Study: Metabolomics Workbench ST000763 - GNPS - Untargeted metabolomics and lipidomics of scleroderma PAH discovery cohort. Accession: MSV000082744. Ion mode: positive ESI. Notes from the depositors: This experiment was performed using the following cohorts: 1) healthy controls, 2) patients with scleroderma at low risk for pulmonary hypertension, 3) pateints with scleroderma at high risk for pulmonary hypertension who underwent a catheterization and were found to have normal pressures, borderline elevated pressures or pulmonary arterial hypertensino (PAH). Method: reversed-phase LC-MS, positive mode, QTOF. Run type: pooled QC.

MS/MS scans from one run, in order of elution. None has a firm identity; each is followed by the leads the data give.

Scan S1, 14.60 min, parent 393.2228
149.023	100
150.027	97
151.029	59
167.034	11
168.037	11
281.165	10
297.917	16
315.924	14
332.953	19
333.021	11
No confident match or formula.

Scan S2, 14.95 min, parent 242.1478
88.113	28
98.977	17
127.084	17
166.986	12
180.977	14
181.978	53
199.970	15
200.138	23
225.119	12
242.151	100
Neutral losses: C2H2O to 200.138. Small ions: 88.113 C5H14N+.

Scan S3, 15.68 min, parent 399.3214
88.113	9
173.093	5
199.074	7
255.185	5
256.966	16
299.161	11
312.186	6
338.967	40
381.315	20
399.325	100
Unknown.

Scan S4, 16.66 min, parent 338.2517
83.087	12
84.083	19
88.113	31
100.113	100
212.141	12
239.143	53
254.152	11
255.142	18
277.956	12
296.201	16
Small ions: 100.113 C6H14N+.

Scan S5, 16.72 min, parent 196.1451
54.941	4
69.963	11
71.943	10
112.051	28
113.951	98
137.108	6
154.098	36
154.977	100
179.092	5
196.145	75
Neutral losses: C3H6 to 154.098. Small ions: 137.108 C8H13N2+.
